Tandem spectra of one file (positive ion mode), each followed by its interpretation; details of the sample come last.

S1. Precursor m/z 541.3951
57.034 45 C3H5O+
59.050 999 C3H7O+
67.016 56
67.020 175
99.044 57 C5H7O2+
101.060 174 C5H9O2+
108.950 25
117.091 208 C6H13O2+
252.229 31
261.862 29
287.137 24
474.304 33
517.134 29
523.915 30
Call: Likely PPG (9), CC(O)COC(C)COC(C)COC(C)COC(C)COC(C)COC(C)COC(C)COC(C)CO or a close isomer (C27H56O10, [M+H]+). It comes off at 0.2 min.
Chance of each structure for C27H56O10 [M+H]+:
  45% PPG (9), CC(O)COC(C)COC(C)COC(C)COC(C)COC(C)COC(C)COC(C)COC(C)CO
  55% not listed

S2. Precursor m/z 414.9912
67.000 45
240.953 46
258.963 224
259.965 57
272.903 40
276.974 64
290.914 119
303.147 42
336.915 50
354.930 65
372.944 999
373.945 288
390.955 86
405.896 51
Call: Likely inorganic or metal-containing ion. It comes off at 0.6 min.

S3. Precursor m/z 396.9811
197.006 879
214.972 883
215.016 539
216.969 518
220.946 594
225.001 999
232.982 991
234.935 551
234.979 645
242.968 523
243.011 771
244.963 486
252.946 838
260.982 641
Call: Likely inorganic or metal-containing ion. It comes off at 0.6 min.

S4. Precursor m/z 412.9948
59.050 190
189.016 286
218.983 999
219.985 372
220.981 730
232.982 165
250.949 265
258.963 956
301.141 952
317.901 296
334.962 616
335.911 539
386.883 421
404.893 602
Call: Likely inorganic or metal-containing ion. It comes off at 0.6 min.

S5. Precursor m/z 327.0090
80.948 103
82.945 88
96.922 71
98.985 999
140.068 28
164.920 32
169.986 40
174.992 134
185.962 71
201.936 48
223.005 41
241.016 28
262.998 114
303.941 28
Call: Tentative composition C9H19Cl3O4P+. A better scan would help confirm this. It comes off at 0.6 min.

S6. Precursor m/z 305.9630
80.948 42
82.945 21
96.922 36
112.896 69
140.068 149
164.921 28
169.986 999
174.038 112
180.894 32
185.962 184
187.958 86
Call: Likely inorganic or metal-containing ion. It comes off at 0.6 min.

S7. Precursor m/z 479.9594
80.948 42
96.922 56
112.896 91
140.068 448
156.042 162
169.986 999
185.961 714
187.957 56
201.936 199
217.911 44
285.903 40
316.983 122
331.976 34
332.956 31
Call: Likely inorganic or metal-containing ion. It comes off at 0.6 min.

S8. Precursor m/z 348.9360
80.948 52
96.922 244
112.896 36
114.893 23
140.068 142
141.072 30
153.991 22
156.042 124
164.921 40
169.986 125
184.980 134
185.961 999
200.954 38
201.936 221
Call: Likely inorganic or metal-containing ion. It comes off at 0.6 min.

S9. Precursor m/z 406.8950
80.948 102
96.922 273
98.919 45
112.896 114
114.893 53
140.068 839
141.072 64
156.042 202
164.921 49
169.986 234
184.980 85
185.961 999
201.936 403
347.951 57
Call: Likely inorganic or metal-containing ion. It comes off at 0.7 min.

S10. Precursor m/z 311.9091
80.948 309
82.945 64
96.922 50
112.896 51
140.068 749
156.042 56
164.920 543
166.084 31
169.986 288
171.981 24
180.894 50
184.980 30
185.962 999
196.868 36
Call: Likely inorganic or metal-containing ion. It comes off at 0.7 min.

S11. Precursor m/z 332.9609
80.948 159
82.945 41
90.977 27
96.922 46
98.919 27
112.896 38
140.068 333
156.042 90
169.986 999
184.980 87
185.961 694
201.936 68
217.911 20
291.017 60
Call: Likely inorganic or metal-containing ion. It comes off at 0.7 min.

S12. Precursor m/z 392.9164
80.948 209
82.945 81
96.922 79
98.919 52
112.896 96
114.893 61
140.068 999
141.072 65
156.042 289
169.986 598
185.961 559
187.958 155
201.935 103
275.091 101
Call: Likely inorganic or metal-containing ion. It comes off at 0.7 min.

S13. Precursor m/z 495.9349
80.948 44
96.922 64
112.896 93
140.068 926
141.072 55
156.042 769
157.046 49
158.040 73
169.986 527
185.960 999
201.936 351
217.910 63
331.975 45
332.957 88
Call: Likely inorganic or metal-containing ion. It comes off at 0.7 min.

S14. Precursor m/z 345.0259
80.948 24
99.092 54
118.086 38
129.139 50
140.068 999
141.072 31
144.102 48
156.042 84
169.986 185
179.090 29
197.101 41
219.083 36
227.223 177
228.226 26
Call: Small ions: 129.139 C7H17N2+, 99.092 C5H11N2+. No confident formula. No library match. It comes off at 0.8 min.

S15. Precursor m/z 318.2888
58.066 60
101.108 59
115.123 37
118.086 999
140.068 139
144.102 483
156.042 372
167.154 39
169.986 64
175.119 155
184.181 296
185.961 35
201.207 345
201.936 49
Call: Small ions: 118.086 C5H12NO2+, 101.108 C5H13N2+, 58.066 C3H8N+. No confident formula. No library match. It comes off at 0.8 min.

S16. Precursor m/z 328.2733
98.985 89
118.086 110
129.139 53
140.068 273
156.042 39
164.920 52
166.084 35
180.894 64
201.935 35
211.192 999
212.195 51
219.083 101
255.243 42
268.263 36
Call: Small ions: 129.139 C7H17N2+, 118.086 C5H12NO2+. No confident formula. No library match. It comes off at 0.8 min.

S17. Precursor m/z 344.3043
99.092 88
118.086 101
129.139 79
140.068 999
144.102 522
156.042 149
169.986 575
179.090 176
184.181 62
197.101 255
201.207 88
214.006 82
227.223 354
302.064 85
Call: Small ions: 129.139 C7H17N2+, 118.086 C5H12NO2+, 99.092 C5H11N2+. No confident formula. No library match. It comes off at 0.8 min.

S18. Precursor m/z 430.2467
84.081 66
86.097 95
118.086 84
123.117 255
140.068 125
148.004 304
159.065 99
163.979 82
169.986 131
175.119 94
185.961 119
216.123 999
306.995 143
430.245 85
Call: Small ions: 123.117 C9H15+, 118.086 C5H12NO2+, 86.097 C5H12N+, 84.081 C5H10N+. No confident formula. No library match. It comes off at 0.8 min.

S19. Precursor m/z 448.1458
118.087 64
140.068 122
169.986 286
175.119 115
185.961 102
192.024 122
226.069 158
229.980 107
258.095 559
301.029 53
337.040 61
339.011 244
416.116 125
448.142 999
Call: Small ions: 118.087 C5H12NO2+. No confident formula. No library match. It comes off at 0.8 min.

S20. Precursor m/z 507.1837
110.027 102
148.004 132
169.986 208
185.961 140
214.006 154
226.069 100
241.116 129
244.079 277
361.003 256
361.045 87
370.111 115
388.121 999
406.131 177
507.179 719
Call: No confident formula. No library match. It comes off at 0.8 min.

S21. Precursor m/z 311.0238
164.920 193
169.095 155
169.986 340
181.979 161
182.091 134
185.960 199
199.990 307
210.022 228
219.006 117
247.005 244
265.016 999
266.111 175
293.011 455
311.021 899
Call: No confident formula. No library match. It comes off at 0.8 min.

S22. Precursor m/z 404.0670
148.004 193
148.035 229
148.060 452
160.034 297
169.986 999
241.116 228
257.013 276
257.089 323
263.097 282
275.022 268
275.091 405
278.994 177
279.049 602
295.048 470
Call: No confident formula. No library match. It comes off at 0.8 min.

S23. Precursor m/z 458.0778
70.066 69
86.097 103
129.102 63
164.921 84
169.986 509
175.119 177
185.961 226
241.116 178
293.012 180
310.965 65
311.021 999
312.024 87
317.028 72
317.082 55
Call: Small ions: 129.102 C6H13N2O+, 86.097 C5H12N+, 70.066 C4H8N+. No confident formula. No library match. It comes off at 0.8 min.

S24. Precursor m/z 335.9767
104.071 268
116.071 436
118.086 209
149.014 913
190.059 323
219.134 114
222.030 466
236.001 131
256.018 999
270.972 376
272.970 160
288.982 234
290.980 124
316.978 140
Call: Small ions: 118.086 C5H12NO2+, 116.071 C5H10NO2+, 104.071 C4H10NO2+. No confident formula. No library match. It comes off at 0.9 min.

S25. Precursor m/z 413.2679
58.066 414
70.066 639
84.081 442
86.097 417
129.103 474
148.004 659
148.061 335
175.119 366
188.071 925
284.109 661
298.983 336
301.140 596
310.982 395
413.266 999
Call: Small ions: 129.103 C6H13N2O+, 86.097 C5H12N+, 84.081 C5H10N+, 70.066 C4H8N+. Possible markers: 86.097 (leucine or isoleucine immonium), 84.081 (lysine or pipecolate immonium), 70.066 (proline immonium). No confident formula. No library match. It comes off at 0.9 min.

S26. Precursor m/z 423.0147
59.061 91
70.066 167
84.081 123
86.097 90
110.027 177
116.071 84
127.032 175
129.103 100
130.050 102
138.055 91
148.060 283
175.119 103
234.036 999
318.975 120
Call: Small ions: 130.050 C5H8NO3+, 129.103 C6H13N2O+, 116.071 C5H10NO2+, 86.097 C5H12N+, 84.081 C5H10N+, 70.066 C4H8N+. Possible markers: 70.066 (proline immonium). No confident formula. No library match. It comes off at 0.9 min.

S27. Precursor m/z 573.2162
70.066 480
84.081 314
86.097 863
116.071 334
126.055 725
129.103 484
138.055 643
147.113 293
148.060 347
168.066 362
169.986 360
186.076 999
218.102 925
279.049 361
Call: Small ions: 168.066 C8H10NO3+, 129.103 C6H13N2O+, 126.055 C6H8NO2+, 116.071 C5H10NO2+, 86.097 C5H12N+, 84.081 C5H10N+, 70.066 C4H8N+. Possible markers: 86.097 (leucine or isoleucine immonium), 84.081 (lysine or pipecolate immonium), 70.066 (proline immonium). No confident formula. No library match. It comes off at 0.9 min.

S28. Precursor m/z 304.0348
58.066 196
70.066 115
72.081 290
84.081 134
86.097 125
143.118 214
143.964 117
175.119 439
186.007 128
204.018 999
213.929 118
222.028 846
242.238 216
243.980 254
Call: Small ions: 86.097 C5H12N+, 84.081 C5H10N+, 72.081 C4H10N+, 70.066 C4H8N+. No confident formula. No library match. It comes off at 0.9 min.

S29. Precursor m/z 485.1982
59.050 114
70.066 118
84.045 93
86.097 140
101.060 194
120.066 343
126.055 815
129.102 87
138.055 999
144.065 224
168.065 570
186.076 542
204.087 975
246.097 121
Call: Small ions: 138.055 C7H8NO2+, 129.102 C6H13N2O+, 126.055 C6H8NO2+, 120.066 C4H10NO3+, 101.060 C5H9O2+, 86.097 C5H12N+, 84.045 C4H6NO+, 70.066 C4H8N+. No confident formula. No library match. It comes off at 1.0 min.

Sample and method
Organism or sample type: Bathymodiolus gladius
Instrument: Q Exactive
Preparation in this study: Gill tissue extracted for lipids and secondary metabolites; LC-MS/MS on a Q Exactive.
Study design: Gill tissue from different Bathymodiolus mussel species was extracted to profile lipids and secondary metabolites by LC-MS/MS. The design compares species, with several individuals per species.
Material: gill tissue
Study: Bathymodiolus comp
